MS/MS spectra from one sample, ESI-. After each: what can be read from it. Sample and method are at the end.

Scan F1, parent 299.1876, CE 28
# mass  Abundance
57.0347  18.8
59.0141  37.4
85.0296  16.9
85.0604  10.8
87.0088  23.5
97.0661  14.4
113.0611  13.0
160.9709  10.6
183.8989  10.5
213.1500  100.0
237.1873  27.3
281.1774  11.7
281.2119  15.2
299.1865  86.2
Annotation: Tentative composition C16H27O5-. (p = 0.80) The spectrum may be mixed. Retention 155 s.
Assigned peaks: 57.0347 C3H5O-; 59.0141 C2H3O2-; 85.0296 C4H5O2-; 87.0088 C3H3O3-; 97.0661 C6H9O-; 113.0611 C6H9O2-; 213.1500 C12H21O3-; 237.1873 C15H25O2-; 281.1774 C16H25O4-; 299.1865 C16H27O5- (precursor)

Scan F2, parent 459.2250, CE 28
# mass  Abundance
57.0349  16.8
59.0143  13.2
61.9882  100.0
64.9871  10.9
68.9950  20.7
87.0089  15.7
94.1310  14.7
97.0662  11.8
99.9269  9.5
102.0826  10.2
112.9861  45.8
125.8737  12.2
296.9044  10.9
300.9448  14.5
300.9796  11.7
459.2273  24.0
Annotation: Tentative composition C22H35O10-. The call may need more than this one scan. Much of the strong signal is not assigned to this ion. The spectrum may be mixed. Retention 155 s.

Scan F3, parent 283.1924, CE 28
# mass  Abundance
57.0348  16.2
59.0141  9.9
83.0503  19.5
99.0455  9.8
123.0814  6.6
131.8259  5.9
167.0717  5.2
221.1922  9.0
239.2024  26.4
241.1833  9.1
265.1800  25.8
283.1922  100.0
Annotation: Likely formula C16H28O4 ([M-H]-, ion C16H27O4-). (p = 0.85) The spectrum may be mixed. Retention 155 s.
Assigned peaks: 57.0348 C3H5O-; 59.0141 C2H3O2-; 83.0503 C5H7O-; 99.0455 C5H7O2-; 123.0814 C8H11O-; 167.0717 C9H11O3-; 221.1922 C15H25O-; 239.2024 C15H27O2-; 283.1922 C16H27O4- (precursor)

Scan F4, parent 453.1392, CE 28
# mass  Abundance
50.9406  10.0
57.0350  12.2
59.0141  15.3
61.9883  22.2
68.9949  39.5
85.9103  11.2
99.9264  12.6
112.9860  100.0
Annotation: Fragments with one fitting formula: 59.0141 C2H3O2-, 57.0350 C3H5O-. The spectrum may be mixed. Retention 155 s.

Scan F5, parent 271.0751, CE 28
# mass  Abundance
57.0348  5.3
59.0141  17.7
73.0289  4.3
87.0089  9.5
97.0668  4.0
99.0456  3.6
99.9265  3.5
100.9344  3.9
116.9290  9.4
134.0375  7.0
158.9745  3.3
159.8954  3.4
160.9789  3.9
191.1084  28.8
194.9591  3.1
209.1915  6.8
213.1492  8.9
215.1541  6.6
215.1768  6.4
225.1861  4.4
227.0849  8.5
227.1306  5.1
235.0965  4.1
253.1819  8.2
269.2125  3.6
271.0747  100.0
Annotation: Precursor loses HPO3 to 191.1084. Fragments with one fitting formula: 99.0456 C5H7O2-, 87.0089 C3H3O3-, 59.0141 C2H3O2-, 57.0348 C3H5O-. Formula candidates: C13H16ClO4- (38% of fragment height). The spectrum may be mixed. Retention 156 s.

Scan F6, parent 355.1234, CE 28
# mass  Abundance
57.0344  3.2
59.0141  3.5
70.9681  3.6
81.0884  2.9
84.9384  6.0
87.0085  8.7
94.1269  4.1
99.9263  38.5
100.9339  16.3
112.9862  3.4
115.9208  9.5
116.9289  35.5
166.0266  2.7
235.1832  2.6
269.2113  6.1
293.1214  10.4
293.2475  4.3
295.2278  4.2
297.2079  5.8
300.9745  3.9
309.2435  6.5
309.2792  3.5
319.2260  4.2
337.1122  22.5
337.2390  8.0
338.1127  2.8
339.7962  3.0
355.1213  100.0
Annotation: Precursor loses H2O to 337.1122. Fragments with one fitting formula: 87.0085 C3H3O3-, 59.0141 C2H3O2-, 57.0344 C3H5O-. The spectrum may be mixed. Retention 157 s.

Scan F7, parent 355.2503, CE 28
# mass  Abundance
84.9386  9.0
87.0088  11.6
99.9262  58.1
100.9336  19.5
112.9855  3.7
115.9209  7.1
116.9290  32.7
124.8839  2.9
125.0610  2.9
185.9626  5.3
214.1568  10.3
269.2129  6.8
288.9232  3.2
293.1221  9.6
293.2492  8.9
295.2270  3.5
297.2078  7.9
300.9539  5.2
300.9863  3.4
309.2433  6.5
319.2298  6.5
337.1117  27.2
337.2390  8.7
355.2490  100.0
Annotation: Fragments with one fitting formula: 87.0088 C3H3O3-. The spectrum may be mixed. Retention 157 s.

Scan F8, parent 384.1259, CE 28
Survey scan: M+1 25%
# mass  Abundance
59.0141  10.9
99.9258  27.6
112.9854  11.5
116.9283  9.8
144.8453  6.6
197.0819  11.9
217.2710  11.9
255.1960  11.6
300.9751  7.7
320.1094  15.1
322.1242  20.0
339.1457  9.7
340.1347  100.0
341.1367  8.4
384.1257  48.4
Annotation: Precursor loses CH2O2 + H2O to 320.1094. Fragments with one fitting formula: 59.0141 C2H3O2-. Formula candidates: C21H19FNO5- (46% of fragment height); C24H18NO4- (46% of fragment height). Retention 157 s.

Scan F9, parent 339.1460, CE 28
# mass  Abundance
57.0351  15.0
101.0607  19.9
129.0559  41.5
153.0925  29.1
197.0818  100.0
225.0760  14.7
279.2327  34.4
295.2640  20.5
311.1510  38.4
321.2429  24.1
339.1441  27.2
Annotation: Precursor loses CO to 311.1510. Formula candidates: C17H23O7- (66% of fragment height). If C17H23O7-: fragments: 311.1510 C16H23O6-, 197.0818 C10H13O4-, 153.0925 C9H13O2-, 129.0559 C6H9O3-, 101.0607 C5H9O2-, 57.0351 C3H5O-. The spectrum may be mixed. Retention 158 s.

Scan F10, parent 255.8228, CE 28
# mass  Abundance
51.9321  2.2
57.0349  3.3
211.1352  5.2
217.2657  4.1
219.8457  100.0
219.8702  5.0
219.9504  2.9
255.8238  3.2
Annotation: Likely inorganic or metal-containing ion. (p = 0.65) The spectrum may be mixed. Retention 158 s.

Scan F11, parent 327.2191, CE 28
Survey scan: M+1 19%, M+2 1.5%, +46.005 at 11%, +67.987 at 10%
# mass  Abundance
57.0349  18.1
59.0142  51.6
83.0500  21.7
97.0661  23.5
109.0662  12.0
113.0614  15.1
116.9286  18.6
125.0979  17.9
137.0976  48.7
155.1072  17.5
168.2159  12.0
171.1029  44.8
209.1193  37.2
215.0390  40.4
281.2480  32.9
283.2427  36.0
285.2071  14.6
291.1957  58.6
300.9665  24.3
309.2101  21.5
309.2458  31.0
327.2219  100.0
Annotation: Fragments with one fitting formula: 171.1029 C9H15O3-, 137.0976 C9H13O-, 125.0979 C8H13O-, 113.0614 C6H9O2-, 109.0662 C7H9O-, 97.0661 C6H9O-, 83.0500 C5H7O-, 59.0142 C2H3O2-, 57.0349 C3H5O-. Retention 159 s.

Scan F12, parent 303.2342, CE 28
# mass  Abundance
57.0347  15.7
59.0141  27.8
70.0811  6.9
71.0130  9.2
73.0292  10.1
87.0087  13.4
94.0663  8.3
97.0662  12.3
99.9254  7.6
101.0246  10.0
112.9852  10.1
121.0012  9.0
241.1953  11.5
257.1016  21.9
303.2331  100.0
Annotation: The ion is C20H31O2-. A better scan would help confirm this. The spectrum may be mixed. Retention 159 s.

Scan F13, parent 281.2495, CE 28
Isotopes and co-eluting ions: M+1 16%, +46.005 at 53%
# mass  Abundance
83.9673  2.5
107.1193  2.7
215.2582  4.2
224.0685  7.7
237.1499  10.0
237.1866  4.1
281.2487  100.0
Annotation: Tentative composition C18H33O2-. May be an in-source fragment. Retention 160 s.

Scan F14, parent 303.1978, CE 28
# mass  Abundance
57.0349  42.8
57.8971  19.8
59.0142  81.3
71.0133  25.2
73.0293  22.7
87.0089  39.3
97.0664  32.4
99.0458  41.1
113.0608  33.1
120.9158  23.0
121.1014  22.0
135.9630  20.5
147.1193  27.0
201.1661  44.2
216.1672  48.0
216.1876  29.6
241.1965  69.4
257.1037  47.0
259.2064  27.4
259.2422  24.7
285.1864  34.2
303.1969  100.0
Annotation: Tentative composition C19H27O3-. (p = 0.79) The spectrum may be mixed. Retention 160 s.
Assigned peaks: 57.0349 C3H5O-; 59.0142 C2H3O2-; 71.0133 C3H3O2-; 73.0293 C3H5O2-; 87.0089 C3H3O3-; 97.0664 C6H9O-; 99.0458 C5H7O2-; 113.0608 C6H9O2-; 201.1661 C15H21-; 241.1965 C18H25-; 259.2064 C18H27O-; 285.1864 C19H25O2-; 303.1969 C19H27O3- (precursor)

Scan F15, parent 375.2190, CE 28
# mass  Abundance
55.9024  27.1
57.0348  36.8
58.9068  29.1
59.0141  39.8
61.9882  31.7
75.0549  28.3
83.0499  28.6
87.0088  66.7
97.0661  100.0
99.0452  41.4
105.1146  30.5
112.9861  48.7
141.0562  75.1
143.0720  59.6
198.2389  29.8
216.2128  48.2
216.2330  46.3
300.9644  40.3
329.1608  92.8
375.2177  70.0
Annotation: Tentative composition C22H31O5-. A better scan would help confirm this. The spectrum may be mixed. Retention 161 s.

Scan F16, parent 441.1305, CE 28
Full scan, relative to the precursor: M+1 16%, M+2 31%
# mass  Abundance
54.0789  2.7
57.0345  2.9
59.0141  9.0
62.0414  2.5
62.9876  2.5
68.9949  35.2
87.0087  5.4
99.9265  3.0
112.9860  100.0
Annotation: Fragments with one fitting formula: 87.0087 C3H3O3-, 59.0141 C2H3O2-. Retention 163 s.

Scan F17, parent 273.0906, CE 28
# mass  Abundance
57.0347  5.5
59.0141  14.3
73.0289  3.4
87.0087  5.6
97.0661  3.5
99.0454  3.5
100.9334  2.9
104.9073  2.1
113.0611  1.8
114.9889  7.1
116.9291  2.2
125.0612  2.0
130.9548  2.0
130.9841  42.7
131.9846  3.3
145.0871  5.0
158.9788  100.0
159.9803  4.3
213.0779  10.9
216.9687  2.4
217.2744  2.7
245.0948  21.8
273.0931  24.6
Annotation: Fragments with one fitting formula: 145.0871 C7H13O3-, 87.0087 C3H3O3-, 59.0141 C2H3O2-, 57.0347 C3H5O-. The spectrum may be mixed. Retention 163 s.

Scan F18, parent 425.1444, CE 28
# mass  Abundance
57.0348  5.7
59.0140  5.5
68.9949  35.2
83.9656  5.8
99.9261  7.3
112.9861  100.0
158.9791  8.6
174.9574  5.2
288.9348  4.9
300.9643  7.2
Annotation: Fragments with one fitting formula: 59.0140 C2H3O2-, 57.0348 C3H5O-. The spectrum may be mixed. Retention 164 s.

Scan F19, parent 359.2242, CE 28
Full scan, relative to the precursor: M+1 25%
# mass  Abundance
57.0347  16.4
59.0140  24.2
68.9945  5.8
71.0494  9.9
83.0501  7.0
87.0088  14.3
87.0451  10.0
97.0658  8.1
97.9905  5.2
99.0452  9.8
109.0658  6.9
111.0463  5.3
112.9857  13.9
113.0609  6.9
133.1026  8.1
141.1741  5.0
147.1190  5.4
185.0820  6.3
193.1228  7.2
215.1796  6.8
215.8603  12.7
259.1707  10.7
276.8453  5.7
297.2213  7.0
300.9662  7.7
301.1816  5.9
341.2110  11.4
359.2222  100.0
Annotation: Tentative composition C22H31O4-. (p = 0.81). Retention 164 s.
Assigned peaks: 57.0347 C3H5O-; 59.0140 C2H3O2-; 71.0494 C4H7O-; 83.0501 C5H7O-; 87.0088 C3H3O3-; 87.0451 C4H7O2-; 97.0658 C6H9O-; 99.0452 C5H7O2-; 109.0658 C7H9O-; 111.0463 C6H7O2-; 113.0609 C6H9O2-; 133.1026 C10H13-; 147.1190 C11H15-; 185.0820 C9H13O4-; 193.1228 C12H17O2-; 259.1707 C17H23O2-; 301.1816 C19H25O3-; 359.2222 C22H31O4- (precursor)

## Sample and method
Source: Mus musculus
Instrument: Thermo Q Exactive HF hybrid Orbitrap
This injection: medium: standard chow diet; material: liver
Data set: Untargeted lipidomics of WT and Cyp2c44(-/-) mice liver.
